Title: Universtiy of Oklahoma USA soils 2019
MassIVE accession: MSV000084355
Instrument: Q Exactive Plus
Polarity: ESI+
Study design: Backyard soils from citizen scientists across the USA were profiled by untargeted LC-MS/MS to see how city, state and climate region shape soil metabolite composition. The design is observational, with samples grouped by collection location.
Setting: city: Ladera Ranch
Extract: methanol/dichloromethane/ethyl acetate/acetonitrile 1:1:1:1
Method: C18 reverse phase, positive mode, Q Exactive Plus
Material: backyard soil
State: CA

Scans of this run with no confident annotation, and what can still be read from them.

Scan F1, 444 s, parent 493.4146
strong (>30%): 156.0807 [C11H10N+] 493.4148 [C33H53N2O+ precursor]
medium (5-30%): 55.0550 [C4H7+] 57.0706 [C4H9+] 83.0859 [C6H11+] 100.1124 [C6H14N+]
weak (<5%): 71.0861 [C5H11+] 85.1015 [C6H13+] 95.0858 [C7H11+] 256.2626 [C16H34NO+] 338.3414 [C22H44NO+]
Identity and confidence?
C33H53N2O+; most likely C33H53N2O as [M]+. No structure assigned.

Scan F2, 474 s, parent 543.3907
strong (>30%): 86.0968 [C5H12N+] 114.1278 [C7H16N+] 120.0808 [C8H10N+] 289.1905 [C17H25N2O2+]
medium (5-30%): 227.2110 [C13H27N2O+] 255.2058 [C14H27N2O2+] 261.1957 [C16H25N2O+] 402.2755 [C23H36N3O3+]
Best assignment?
C31H51N4O4+; most likely C31H50N4O4 as [M+H]+. No structure assigned.

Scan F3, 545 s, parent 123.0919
strong (>30%): 123.0917 [C7H11N2+ precursor]
weak (<5%): 50.0370 67.0549 [C5H7+ (loss of C2H4N2)] 70.8965 80.0500 [C5H6N+ (loss of C2H5N)] 81.0453 [C4H5N2+ (loss of C3H6)] 81.0704 [C6H9+ (loss of CH2N2)] 82.0530 82.0657 [C5H8N+ (loss of C2H3N)] 95.0495 95.0608 [C5H7N2+ (loss of C2H4)] 96.0448
What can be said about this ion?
Ion formula C7H11N2+; adduct and structure open.

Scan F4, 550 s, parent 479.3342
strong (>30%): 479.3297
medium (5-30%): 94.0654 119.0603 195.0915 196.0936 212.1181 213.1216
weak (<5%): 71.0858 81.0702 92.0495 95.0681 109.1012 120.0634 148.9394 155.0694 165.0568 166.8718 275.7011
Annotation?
Low-mass fragments fit 119.0603 C7H7N2+, 109.1012 C8H13+, 94.0654 C6H8N+, 92.0495 C6H6N+, 81.0702 C6H9+, 71.0858 C5H11+. No formula scored well. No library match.

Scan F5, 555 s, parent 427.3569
strong (>30%): 83.0860 [C6H11+] 427.3571 [C29H47O2+ precursor]
medium (5-30%): 55.0549 [C4H7+] 69.0705 [C5H9+] 81.0704 [C6H9+] 95.0859 [C7H11+]
weak (<5%): 57.0706 [C4H9+] 67.0548 [C5H7+] 84.8680 93.0706 [C7H9+] 97.1016 [C7H13+] 107.0862 [C8H11+] 109.1015 [C8H13+] 114.9712 120.0449 193.1193
Best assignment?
C29H47O2+; most likely C29H46O2 as [M+H]+. No structure assigned. Class: Steroids and steroid derivatives.
Possible structures for C29H46O2 [M+H]+ (probability): 7-Oxostigmasterol, CCC(C=CC(C)C1CCC2C3C(=O)C=C4CC(O)CCC4(C)C3CCC12C)C(C)C (0.23); 6-Hydroxystigmasta-4,22-dien-3-one, CCC(C=CC(C)C1CCC2C3CC(O)C4=CC(=O)CCC4(C)C3CCC12C)C(C)C (0.17); CCC(C=CC(C)C1CCC2C3CC(=O)C4CC5OC5CC4(C)C3CCC12C)C(C)C (0.13); CCC(C=CC(C)C1CCC2C3CC=C4CC(O)CC(=O)C4(C)C3CCC12C)C(C)C (0.08); other (0.39)

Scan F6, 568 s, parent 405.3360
strong (>30%): 405.3356 [C26H45O3+ precursor]
medium (5-30%): 55.0549 [C4H7+] 57.0706 [C4H9+] 69.0704 [C5H9+] 70.0392 81.0703 [C6H9+] 95.0858 [C7H11+] 111.0078 [C5H3O3+] 121.1014 [C9H13+] 139.0386 [C7H7O3+] 223.1320 [C13H19O3+] 237.1472 251.1637 [C15H23O3+] 265.1792 [C16H25O3+] 279.1956 [C17H27O3+] 293.2100 307.2252 321.2413 [C20H33O3+ (loss of C6H12)]
Which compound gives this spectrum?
Best ion formula, uncertain: C26H45O3+.

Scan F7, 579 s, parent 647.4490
strong (>30%): 647.4466 [C36H64NaO8+ precursor]
medium (5-30%): 57.0705 [C4H9+] 67.0550 [C5H7+] 95.0859 [C7H11+] 109.1013 [C8H13+] 391.2064
weak (<5%): 53.9020 69.0703 [C5H9+] 69.9571 71.0859 [C5H11+] 81.0703 [C6H9+] 83.0859 [C6H11+] 137.0936 [C7H14NaO+] 311.3743 379.0554 461.9372 475.3396 [C27H48NaO5+] 489.3558
Best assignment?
Best ion formula, uncertain: C36H64NaO8+.

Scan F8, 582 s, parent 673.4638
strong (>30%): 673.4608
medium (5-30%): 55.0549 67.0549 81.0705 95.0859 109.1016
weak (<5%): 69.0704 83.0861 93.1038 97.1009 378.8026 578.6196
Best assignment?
Low-mass fragments fit 109.1016 C8H13+, 97.1009 C7H13+, 95.0859 C7H11+, 83.0861 C6H11+, 81.0705 C6H9+, 69.0704 C5H9+, 67.0549 C5H7+, 55.0549 C4H7+. Ranked ion formulas (unconfirmed): C38H66NaO8+, score 0.11; C35H65N2O10+, score 0.08. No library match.

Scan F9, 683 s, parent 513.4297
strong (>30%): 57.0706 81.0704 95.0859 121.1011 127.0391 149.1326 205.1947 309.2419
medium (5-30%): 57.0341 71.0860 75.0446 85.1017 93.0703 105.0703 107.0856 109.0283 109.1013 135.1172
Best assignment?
Ranked ion formulas (unconfirmed): C34H57O3+, score 0.81. If right, neutral C34H56O3, [M+H]+. Under C34H57O3+: peaks explained: 309.2419 C19H33O3+, 205.1947 C15H25+, 149.1326 C11H17+, 135.1172 C10H15+, 127.0391 C6H7O3+, 121.1011 C9H13+, 109.1013 C8H13+, 109.0283 C6H5O2+, 107.0856 C8H11+, 105.0703 C8H9+, 95.0859 C7H11+, 93.0703 C7H9+, 85.1017 C6H13+, 81.0704 C6H9+, 75.0446 C3H7O2+, 71.0860 C5H11+, 57.0706 C4H9+, 57.0341 C3H5O+. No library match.
